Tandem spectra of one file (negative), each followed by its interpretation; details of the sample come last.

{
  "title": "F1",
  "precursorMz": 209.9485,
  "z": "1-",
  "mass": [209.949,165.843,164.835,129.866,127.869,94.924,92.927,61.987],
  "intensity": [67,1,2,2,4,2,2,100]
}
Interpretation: Reads as inorganic or metal-containing ion. Confidence 0.80. RT 7.3 min. Energy setting: 40.

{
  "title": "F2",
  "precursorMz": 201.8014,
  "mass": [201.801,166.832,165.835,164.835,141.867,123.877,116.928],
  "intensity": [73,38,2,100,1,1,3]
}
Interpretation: Reads as inorganic or metal-containing ion. Confidence 0.80. RT 7.3 min. Energy setting: 40.

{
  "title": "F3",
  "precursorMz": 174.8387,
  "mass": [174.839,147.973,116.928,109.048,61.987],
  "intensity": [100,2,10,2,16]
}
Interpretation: Reads as inorganic or metal-containing ion. Confidence 0.80. RT 7.3 min. Energy setting: 40.

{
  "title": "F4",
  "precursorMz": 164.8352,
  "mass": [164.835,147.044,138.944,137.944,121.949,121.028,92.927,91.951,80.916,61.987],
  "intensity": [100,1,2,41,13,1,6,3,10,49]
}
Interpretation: Reads as inorganic or metal-containing ion. Confidence 0.80. RT 7.3 min. Energy setting: 40.

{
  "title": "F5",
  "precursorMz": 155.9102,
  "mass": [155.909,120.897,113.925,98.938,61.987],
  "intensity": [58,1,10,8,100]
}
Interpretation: Reads as inorganic or metal-containing ion. Confidence 0.80. The spectrum may be mixed. RT 7.3 min. Energy setting: 40.

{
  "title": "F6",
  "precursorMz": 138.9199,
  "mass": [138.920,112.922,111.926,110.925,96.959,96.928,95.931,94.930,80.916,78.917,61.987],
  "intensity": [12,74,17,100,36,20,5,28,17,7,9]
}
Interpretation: Reads as inorganic or metal-containing ion. Confidence 0.80. RT 7.3 min. Energy setting: 40.

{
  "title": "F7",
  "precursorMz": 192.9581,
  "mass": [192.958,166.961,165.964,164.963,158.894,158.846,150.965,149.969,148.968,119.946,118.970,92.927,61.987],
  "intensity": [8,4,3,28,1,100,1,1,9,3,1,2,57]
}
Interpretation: Reads as inorganic or metal-containing ion. Confidence 0.80. RT 7.3 min. Energy setting: 40.

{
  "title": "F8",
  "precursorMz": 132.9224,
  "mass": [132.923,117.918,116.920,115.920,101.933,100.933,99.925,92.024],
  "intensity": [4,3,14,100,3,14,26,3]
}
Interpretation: Reads as inorganic or metal-containing ion. Confidence 0.80. RT 7.3 min. Energy setting: 40.

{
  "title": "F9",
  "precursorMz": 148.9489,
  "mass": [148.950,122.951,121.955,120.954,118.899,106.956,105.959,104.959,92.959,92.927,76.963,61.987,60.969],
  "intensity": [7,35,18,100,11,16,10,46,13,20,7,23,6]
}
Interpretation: Reads as inorganic or metal-containing ion. Confidence 0.80. RT 7.3 min. Energy setting: 40.

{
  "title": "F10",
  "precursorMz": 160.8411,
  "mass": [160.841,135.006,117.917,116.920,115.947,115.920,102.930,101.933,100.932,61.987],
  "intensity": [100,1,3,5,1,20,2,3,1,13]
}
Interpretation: Reads as inorganic or metal-containing ion. Confidence 0.80. RT 7.3 min. Energy setting: 40.

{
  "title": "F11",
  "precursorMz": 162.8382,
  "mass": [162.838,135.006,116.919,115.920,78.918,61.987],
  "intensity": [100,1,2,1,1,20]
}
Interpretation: Reads as inorganic or metal-containing ion. A better scan would help confirm this. Confidence 0.78. RT 7.3 min. Energy setting: 40.

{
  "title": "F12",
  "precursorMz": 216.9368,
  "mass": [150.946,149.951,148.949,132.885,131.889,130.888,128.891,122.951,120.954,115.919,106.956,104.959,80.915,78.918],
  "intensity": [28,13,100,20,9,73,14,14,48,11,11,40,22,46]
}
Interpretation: Reads as inorganic or metal-containing ion. Confidence 0.80. RT 7.3 min. Energy setting: 40.

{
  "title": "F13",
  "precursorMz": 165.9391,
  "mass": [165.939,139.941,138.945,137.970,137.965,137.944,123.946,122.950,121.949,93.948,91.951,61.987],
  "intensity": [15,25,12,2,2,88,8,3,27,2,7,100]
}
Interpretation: Reads as inorganic or metal-containing ion. Confidence 0.80. RT 7.3 min. Energy setting: 40.

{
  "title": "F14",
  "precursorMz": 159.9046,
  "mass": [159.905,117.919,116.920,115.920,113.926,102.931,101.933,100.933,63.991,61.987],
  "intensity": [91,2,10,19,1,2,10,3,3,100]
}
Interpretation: Reads as inorganic or metal-containing ion. Confidence 0.80. RT 7.3 min. Energy setting: 40.

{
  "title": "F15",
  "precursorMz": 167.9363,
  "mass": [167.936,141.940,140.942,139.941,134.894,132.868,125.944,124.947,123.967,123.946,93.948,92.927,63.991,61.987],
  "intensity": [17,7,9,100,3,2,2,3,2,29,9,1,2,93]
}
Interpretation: Reads as inorganic or metal-containing ion. Confidence 0.80. RT 7.3 min. Energy setting: 40.

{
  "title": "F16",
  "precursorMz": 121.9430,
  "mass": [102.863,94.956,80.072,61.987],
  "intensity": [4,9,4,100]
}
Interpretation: Reads as inorganic or metal-containing ion. Confidence 0.65. RT 7.3 min. Energy setting: 40.

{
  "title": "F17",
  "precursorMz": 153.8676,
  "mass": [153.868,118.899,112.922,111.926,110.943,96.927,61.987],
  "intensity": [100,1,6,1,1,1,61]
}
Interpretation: Reads as inorganic or metal-containing ion. A better scan would help confirm this. Confidence 0.78. RT 7.3 min. Energy setting: 40.

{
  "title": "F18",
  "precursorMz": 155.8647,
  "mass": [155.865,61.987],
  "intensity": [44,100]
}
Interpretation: Reads as inorganic or metal-containing ion. A better scan would help confirm this. Confidence 0.78. The spectrum may be mixed. RT 7.3 min. Energy setting: 40.

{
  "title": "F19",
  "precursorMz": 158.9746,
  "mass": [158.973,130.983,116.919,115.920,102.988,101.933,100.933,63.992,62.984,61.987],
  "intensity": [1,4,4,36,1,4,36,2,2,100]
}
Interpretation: Reads as inorganic or metal-containing ion. Confidence 0.80. RT 7.3 min. Energy setting: 40.

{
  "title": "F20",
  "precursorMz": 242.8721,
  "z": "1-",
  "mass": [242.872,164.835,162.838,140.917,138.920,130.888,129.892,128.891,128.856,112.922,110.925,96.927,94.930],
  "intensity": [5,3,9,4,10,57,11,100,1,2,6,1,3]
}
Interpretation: Reads as inorganic or metal-containing ion. Confidence 0.80. RT 7.3 min. Energy setting: 40.

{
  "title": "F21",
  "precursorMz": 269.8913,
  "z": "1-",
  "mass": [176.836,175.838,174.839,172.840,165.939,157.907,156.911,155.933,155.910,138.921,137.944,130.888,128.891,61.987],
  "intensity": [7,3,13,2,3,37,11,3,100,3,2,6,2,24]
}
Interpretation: Reads as inorganic or metal-containing ion. Confidence 0.80. RT 7.3 min. Energy setting: 40.

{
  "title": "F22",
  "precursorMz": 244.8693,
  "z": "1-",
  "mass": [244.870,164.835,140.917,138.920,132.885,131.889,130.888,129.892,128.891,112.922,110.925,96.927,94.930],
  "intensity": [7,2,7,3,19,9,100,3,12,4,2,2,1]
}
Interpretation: Reads as inorganic or metal-containing ion. Confidence 0.80. RT 7.3 min. Energy setting: 40.

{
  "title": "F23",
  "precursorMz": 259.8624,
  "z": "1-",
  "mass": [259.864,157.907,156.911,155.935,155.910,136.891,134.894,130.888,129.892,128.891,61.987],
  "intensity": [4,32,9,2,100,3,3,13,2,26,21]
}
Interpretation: Reads as inorganic or metal-containing ion. Confidence 0.80. RT 7.3 min. Energy setting: 40.

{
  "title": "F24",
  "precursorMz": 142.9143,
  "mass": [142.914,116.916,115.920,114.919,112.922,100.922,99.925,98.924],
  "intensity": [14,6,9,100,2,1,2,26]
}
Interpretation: Reads as inorganic or metal-containing ion. Confidence 0.80. RT 7.3 min. Energy setting: 40.

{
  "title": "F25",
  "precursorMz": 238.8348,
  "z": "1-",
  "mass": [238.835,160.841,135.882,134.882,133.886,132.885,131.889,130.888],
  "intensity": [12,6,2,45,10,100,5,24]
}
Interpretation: Reads as inorganic or metal-containing ion. Confidence 0.80. RT 7.3 min. Energy setting: 40.

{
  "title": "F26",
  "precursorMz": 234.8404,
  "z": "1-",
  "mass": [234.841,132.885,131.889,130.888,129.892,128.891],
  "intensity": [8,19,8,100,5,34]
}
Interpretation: Reads as inorganic or metal-containing ion. Confidence 0.80. RT 7.3 min. Energy setting: 40.

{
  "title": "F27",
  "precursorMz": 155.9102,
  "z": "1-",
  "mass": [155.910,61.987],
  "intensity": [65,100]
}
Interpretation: Reads as inorganic or metal-containing ion. A better scan would help confirm this. Confidence 0.78. RT 7.4 min. Energy setting: 40.

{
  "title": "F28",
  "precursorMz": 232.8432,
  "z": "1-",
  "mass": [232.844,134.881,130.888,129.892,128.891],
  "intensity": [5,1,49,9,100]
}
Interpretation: Reads as inorganic or metal-containing ion. Confidence 0.80. RT 7.4 min. Energy setting: 40.

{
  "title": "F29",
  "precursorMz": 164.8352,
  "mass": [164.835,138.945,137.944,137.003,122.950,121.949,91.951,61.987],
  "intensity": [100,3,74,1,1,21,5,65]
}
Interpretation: Reads as inorganic or metal-containing ion. Confidence 0.80. RT 7.4 min. Energy setting: 40.

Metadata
Species: Homo sapiens
Mass spectrometer: Thermo Q Exactive HF-X Orbitrap
Sample metadata: genotype: non-targeting control shRNA; material: gastric cancer cells; strain: SNU-668 Erastin-resistant; method: negative ion mode; chromatography: Reversed phase; ACQUITY UPLC HSS T3 (100 x 2.1 mm, 1.8 µm); treatment: Control
Project: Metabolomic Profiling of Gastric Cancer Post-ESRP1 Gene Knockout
